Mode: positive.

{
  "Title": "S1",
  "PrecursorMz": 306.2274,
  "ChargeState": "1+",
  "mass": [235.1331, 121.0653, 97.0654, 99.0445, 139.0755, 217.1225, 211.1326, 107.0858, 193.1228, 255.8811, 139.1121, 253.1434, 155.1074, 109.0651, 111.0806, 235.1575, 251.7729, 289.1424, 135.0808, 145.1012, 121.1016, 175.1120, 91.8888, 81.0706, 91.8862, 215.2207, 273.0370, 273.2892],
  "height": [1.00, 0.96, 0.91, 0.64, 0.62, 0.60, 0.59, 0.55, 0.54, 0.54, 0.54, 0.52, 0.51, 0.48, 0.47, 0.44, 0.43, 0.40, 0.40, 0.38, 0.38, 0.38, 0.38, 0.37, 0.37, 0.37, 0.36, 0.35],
  "ion": ["", "C8H9O+", "C6H9O+", "C5H7O2+", "C8H11O2+", "", "C12H19O3+", "C8H11+", "C12H17O2+", "", "C9H15O+", "", "C9H15O2+", "C7H9O+", "C7H11O+", "", "", "", "C9H11O+", "C11H13+", "C9H13+", "C12H15O+", "", "C6H9+", "", "", "", ""]
}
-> Ion formula probably C15H32NO5+. A better scan would help confirm this. Confidence 0.76. Retention 3.0 min.

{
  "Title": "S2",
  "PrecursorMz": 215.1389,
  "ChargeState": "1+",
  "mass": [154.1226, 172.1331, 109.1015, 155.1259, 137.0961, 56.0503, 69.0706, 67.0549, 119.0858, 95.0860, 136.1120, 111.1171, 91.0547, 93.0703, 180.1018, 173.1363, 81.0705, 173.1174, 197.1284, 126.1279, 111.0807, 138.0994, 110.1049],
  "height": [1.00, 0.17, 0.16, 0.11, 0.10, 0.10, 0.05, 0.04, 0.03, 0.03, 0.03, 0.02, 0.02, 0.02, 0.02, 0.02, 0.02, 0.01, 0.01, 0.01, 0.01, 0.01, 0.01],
  "ion": ["C9H16NO+", "C9H18NO2+", "C8H13+", "", "C9H13O+", "C3H6N+", "C5H9+", "C5H7+", "", "", "", "", "", "", "", "", "", "", "", "", "", "", ""]
}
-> [M+H]+ of C10H18N2O3, probably Dethiobiotin, CC1NC(=O)NC1CCCCCC(=O)O. Confidence 0.78. Retention 3.0 min.
Structure candidates for C10H18N2O3 [M+H]+, most likely first: Dethiobiotin, CC1NC(=O)NC1CCCCCC(=O)O: 0.78; none of these: 0.22

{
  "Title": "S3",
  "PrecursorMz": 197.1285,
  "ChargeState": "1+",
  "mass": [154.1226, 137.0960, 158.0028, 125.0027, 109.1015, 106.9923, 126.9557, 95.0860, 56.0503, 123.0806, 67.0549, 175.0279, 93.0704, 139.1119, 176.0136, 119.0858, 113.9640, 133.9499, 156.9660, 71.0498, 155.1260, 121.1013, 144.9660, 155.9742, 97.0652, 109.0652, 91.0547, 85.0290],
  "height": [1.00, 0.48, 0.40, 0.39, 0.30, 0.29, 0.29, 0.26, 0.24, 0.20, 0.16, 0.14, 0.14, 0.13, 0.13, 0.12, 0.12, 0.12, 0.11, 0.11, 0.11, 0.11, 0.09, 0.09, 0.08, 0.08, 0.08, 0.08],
  "ion": ["C9H16NO+", "C9H13O+", "", "", "C8H13+", "", "", "C7H11+", "C3H6N+", "C8H11O+", "C5H7+", "", "C7H9+", "C9H15O+", "", "C9H11+", "", "", "", "C4H7O+", "", "C9H13+", "", "", "C6H9O+", "C7H9O+", "C7H7+", "C4H5O2+"]
}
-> Ion formula probably C10H17N2O2+. Confidence 0.76. Retention 3.0 min.

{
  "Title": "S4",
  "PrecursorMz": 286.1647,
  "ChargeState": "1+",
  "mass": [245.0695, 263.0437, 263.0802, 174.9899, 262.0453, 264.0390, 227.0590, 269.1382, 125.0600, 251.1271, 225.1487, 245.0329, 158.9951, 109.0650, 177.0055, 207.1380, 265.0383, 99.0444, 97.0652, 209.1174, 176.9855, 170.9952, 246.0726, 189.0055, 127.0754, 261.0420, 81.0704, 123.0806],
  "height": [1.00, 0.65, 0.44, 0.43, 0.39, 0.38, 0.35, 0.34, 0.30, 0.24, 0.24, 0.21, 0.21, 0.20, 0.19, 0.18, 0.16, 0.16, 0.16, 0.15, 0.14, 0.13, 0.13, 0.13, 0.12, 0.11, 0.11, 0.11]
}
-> Ion formula probably C14H24NO5+. Some main peaks are unassigned, so the spectrum may be mixed. Retention 3.0 min.

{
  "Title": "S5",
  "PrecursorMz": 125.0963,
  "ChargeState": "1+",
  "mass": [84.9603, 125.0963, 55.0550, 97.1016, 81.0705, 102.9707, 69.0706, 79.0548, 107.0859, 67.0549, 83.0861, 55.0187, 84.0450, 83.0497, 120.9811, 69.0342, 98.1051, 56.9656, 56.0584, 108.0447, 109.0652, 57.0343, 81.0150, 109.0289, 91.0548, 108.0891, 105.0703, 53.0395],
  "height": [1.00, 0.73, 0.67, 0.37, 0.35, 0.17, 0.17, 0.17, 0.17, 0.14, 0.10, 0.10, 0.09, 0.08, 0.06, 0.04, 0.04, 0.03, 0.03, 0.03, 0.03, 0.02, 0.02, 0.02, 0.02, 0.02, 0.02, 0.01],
  "ion": ["", "C8H13O+ precursor", "C4H7+", "C7H13+", "C6H9+", "", "C5H9+", "C6H7+", "C8H11+", "C5H7+", "C6H11+", "C3H3O+", "", "C5H7O+", "", "", "", "", "", "", "", "", "", "", "", "", "", ""]
}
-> C8H13O+; most likely C8H12O as [M+H]+. No structure assigned. Confidence 0.78. Retention 3.0 min.

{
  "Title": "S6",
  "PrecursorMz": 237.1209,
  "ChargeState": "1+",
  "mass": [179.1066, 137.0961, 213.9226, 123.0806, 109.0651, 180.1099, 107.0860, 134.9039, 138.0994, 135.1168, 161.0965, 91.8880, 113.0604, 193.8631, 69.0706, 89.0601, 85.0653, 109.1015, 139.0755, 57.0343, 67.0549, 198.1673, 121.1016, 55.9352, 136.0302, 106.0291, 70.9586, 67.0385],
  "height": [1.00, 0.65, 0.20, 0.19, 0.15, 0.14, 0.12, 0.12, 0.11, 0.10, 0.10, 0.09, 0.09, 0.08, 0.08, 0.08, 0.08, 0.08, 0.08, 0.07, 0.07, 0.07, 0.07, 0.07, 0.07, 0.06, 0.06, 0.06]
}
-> Composition C10H18N2NaO3+; not identified further. Another ion of the same compound would help confirm this. Some main peaks are unassigned, so the spectrum may be mixed. Retention 3.0 min.

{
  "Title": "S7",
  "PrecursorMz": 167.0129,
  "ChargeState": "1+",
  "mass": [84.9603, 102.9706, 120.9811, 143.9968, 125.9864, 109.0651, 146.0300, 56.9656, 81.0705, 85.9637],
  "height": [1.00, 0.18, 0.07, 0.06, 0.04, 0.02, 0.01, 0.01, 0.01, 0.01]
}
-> Likely inorganic or metal-containing ion. Confidence 0.80. Retention 3.1 min.

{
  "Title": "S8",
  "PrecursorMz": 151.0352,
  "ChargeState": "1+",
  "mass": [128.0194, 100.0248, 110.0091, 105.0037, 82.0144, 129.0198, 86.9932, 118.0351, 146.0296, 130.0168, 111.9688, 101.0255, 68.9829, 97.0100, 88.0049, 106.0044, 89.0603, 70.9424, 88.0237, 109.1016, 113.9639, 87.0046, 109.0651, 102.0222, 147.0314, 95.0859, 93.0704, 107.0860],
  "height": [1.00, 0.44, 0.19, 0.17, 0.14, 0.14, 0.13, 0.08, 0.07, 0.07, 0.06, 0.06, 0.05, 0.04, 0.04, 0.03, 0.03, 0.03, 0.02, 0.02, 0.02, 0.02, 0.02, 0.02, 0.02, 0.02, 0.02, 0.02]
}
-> Reads as magnesium adduct ion (MgC5H7N2O2+). Confidence 0.79. Retention 3.1 min.

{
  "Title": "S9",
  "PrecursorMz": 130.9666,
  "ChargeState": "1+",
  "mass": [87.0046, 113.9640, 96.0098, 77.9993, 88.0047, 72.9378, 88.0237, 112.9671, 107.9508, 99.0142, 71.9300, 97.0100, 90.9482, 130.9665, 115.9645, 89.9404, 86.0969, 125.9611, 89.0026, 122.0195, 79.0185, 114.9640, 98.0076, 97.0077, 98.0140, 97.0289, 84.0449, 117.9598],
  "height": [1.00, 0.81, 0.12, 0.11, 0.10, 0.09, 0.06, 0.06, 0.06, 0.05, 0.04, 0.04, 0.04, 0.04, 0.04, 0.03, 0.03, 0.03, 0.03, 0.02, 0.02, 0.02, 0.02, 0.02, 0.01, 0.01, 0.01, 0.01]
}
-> Reads as iron adduct ion (FeC2H5NO2+). A better scan would help confirm this. Confidence 0.95. Retention 3.1 min.

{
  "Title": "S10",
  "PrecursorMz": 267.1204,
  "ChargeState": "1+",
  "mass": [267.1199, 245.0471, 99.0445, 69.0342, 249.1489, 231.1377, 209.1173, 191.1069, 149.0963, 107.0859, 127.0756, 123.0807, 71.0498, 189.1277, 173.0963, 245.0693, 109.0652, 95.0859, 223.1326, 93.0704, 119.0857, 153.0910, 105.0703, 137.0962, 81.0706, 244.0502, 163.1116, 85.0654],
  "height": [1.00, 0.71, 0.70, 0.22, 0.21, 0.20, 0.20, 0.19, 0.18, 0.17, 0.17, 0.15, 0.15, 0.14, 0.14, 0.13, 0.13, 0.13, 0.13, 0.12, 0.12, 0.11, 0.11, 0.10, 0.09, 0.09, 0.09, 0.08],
  "ion": ["C12H20NaO5+ precursor", "", "C5H7O2+", "C4H5O+", "", "", "C12H17O3+", "C12H15O2+", "C10H13O+", "C8H11+", "C7H11O2+", "C8H11O+", "C4H7O+", "", "C12H13O+", "", "C7H9O+", "C7H11+", "", "C7H9+", "C9H11+", "C9H13O2+", "C8H9+", "C9H13O+", "C6H9+", "", "C11H15O+", "C5H9O+"]
}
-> Ion formula probably C12H20NaO5+. Confidence 0.56. Retention 3.1 min.

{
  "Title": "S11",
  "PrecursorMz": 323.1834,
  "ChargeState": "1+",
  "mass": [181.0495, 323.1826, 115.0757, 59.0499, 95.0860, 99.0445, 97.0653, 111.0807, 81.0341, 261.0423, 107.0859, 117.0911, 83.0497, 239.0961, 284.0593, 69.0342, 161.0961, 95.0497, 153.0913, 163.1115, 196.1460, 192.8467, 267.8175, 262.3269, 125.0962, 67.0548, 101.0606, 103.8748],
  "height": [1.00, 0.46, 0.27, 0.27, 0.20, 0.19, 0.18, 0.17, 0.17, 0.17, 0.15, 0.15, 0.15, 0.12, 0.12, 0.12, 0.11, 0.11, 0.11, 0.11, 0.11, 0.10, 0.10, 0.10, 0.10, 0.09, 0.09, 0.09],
  "ion": ["", "C16H28NaO5+ precursor", "C6H11O2+", "C3H7O+", "C7H11+", "C5H7O2+", "C6H9O+", "C7H11O+", "C5H5O+", "", "C8H11+", "C6H13O2+", "C5H7O+", "", "", "C4H5O+", "C11H13O+", "C6H7O+", "C9H13O2+", "C11H15O+", "", "", "", "", "C8H13O+", "C5H7+", "C5H9O2+", ""]
}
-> Ion formula probably C16H28NaO5+. Another ion of the same compound would help confirm this. Confidence 0.51. Retention 3.1 min.

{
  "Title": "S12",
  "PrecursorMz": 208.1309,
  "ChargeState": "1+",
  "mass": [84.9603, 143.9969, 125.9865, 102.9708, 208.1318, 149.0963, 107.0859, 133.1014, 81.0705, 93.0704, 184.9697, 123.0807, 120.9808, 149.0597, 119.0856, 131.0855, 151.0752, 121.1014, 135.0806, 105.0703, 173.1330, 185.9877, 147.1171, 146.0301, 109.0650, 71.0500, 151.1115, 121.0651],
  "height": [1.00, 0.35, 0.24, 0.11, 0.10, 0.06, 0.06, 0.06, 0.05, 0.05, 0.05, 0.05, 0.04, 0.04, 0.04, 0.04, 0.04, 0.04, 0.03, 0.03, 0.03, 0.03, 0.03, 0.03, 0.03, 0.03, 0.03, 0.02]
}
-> By mass alone: 81.0705 C6H9+. Formula: undetermined. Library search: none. Retention 3.1 min.

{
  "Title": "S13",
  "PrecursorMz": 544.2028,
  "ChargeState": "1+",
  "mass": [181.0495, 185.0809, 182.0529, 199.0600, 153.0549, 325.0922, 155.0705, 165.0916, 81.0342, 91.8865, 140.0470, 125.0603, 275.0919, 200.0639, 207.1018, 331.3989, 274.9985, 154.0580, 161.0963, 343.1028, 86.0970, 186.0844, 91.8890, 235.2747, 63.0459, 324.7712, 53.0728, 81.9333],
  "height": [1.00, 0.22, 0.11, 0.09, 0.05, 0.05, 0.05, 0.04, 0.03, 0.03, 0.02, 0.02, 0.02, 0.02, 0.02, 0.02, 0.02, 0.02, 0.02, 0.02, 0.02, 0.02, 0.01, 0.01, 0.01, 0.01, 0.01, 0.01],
  "ion": ["C9H9O4+", "C9H13O4+", "", "C9H11O5+", "C8H9O3+", "C15H17O8+", "C8H11O3+", "C10H13O2+", "", "", "", "", "", "", "", "", "", "", "", "", "", "", "", "", "", "", "", ""]
}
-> [M+NH4]+ of C24H30O13; a weak lead is COc1cc(C(=O)OCC2OC(Oc3cc(OC)c(OC)c(OC)c3)C(O)C(O)C2O)cc(OC)c1O or something close to it. Class: Tannins. Confidence 0.53. Retention 3.1 min.
Structure candidates for C24H30O13 [M+NH4]+, most likely first: COc1cc(C(=O)OCC2OC(Oc3cc(OC)c(OC)c(OC)c3)C(O)C(O)C2O)cc(OC)c1O: 0.38; none of these: 0.62

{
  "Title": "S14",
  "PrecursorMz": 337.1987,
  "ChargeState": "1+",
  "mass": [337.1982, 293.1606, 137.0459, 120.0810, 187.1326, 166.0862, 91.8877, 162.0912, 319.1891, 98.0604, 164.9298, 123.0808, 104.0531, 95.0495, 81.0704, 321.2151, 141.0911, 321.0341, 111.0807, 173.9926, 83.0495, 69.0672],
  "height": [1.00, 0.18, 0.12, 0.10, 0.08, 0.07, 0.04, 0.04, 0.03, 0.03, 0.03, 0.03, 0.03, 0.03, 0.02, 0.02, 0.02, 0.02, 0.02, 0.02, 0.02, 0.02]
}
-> Mass differences fit H2O to 319.1891. By mass alone: 162.0912 C10H12NO+, 141.0911 C8H13O2+, 137.0459 C5H5N4O+, 123.0808 C8H11O+, 120.0810 C8H10N+, 111.0807 C7H11O+, 98.0604 C5H8NO+, 95.0495 C6H7O+, 83.0495 C5H7O+, 81.0704 C6H9+. Formula candidates: C15H25N6O3+ (score 0.47, explains 69%). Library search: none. Retention 3.1 min.

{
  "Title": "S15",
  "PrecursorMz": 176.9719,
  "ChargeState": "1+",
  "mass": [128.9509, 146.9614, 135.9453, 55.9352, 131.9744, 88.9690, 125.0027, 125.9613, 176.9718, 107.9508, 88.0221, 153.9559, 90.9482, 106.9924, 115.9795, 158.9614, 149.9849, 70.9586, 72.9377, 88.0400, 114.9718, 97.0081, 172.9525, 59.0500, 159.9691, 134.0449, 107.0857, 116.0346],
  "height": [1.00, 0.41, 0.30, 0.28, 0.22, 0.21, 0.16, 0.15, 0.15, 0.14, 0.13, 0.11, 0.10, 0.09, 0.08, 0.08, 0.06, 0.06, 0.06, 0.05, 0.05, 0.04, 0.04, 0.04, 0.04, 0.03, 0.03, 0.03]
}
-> Likely inorganic or metal-containing ion. Confidence 0.80. Retention 3.2 min.

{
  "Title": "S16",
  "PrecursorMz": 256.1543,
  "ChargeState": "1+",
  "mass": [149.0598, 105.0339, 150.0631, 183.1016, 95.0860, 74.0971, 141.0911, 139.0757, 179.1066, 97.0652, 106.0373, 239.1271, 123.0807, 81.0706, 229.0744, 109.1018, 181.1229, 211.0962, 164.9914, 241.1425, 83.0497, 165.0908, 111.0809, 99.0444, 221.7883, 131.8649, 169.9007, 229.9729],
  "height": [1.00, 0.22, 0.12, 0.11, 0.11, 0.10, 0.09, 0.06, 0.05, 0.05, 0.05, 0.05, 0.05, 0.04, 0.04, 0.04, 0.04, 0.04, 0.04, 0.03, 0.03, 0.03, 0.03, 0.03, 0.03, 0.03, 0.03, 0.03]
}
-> Composition C13H22NO4+; not identified further. Some main peaks are unassigned, so the spectrum may be mixed. Retention 3.2 min.

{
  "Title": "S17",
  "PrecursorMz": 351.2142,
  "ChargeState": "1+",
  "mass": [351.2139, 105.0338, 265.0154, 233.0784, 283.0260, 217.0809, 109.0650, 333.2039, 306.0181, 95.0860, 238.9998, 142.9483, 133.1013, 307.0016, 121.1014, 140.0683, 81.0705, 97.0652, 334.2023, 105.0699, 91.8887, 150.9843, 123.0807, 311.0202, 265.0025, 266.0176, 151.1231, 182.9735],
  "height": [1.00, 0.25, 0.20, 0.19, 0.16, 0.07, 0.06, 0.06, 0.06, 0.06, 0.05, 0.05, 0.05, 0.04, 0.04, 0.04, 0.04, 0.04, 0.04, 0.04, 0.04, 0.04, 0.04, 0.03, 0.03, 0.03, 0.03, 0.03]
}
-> Ion formula probably C18H32NaO5+. A better scan would help confirm this. Retention 3.2 min.

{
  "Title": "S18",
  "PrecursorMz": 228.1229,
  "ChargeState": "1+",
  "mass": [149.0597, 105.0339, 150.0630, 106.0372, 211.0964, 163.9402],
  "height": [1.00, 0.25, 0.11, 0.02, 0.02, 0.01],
  "ion": ["C9H9O2+ (piece *CCOC(=O)c1ccccc1)", "C7H5O+ benzoyl", "", "", "", ""]
}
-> [M+NH4]+ of C11H14O4, probably 2-(2-Hydroxyethoxy)ethyl benzoate, O=C(OCCOCCO)c1ccccc1. Class: Benzene and substituted derivatives. Confidence 0.82. Retention 3.2 min.
Structure candidates for C11H14O4 [M+NH4]+, most likely first: 2-(2-Hydroxyethoxy)ethyl benzoate, O=C(OCCOCCO)c1ccccc1: 0.82; none of these: 0.18

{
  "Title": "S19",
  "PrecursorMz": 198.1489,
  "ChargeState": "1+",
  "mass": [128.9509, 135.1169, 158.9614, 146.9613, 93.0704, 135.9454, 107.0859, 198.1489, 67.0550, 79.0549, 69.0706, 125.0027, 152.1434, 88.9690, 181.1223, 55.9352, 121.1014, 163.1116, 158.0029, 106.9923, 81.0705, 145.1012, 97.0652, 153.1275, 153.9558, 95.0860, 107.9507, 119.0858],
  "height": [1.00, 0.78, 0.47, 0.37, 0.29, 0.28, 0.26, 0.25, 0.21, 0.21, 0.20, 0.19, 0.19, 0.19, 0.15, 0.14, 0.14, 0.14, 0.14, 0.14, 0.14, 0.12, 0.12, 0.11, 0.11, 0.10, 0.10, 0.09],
  "ion": ["", "C10H15+", "", "", "C7H9+", "", "C8H11+", "C11H20NO2+ precursor", "C5H7+", "C6H7+", "C5H9+", "", "C10H18N+", "", "C11H17O2+", "", "C9H13+", "C11H15O+", "", "", "C6H9+", "C11H13+", "C6H9O+", "C10H17O+", "", "C7H11+", "", "C9H11+"]
}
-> Ion formula probably C11H20NO2+. Confidence 0.88. Retention 3.2 min.

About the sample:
Organism or sample type: Homo sapiens
Mass spectrometer: Q Exactive
Study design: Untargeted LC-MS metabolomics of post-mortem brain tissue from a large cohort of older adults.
This injection: material: brain tissue
Project: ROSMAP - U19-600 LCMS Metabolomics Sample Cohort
Tags: brain
